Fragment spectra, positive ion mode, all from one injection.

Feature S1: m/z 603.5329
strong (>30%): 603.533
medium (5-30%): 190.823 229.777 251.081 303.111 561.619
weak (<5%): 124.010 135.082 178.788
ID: Best ion formula, uncertain: C39H71O4+. A better scan would help confirm this. tR 1141 s. Energy setting: 25.

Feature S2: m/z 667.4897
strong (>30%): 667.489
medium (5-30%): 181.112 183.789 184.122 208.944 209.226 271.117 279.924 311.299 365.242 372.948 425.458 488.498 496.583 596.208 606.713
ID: Best ion formula, uncertain: C40H68NaO6+. Another ion of the same compound would help confirm this. tR 1154 s. Energy setting: 25.

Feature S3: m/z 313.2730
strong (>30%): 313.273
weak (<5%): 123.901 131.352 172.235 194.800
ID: Best ion formula, uncertain: C19H37O3+. A better scan would help confirm this. tR 1228 s. Energy setting: 25.

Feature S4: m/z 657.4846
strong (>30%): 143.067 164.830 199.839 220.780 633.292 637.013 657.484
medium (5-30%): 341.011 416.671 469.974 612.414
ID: The ion is C39H70KO5+. Another ion of the same compound would help confirm this. Much of the strong signal is not assigned to this ion. tR 1249 s. Energy setting: 25.

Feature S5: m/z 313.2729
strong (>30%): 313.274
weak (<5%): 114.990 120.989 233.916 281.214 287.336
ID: Best ion formula, uncertain: C19H37O3+. tR 1285 s. Energy setting: 25.

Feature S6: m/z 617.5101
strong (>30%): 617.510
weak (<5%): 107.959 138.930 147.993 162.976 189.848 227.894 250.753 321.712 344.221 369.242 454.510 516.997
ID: Reads as inorganic or metal-containing ion. (p = 0.65). tR 1288 s. Energy setting: 25.

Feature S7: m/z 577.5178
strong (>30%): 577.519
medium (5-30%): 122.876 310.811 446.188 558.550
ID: Reads as inorganic or metal-containing ion. (p = 0.65). tR 1290 s. Energy setting: 25.

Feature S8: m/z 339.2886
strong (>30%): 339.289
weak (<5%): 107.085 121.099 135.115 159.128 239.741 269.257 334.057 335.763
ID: Best ion formula, uncertain: C21H39O3+. tR 1292 s. Energy setting: 25.

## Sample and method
Organism: Hevea spruceana
Instrument: Thermo LTQ XL
Method: positive mode, reversed phase C18
Material: latex
Sample metadata: species: H. spruceana; sample source: Latex; chromatography: Reversed phase; CERI L-column3 C18 Metal-Free column (100 x 2mm, 2µm)
Project: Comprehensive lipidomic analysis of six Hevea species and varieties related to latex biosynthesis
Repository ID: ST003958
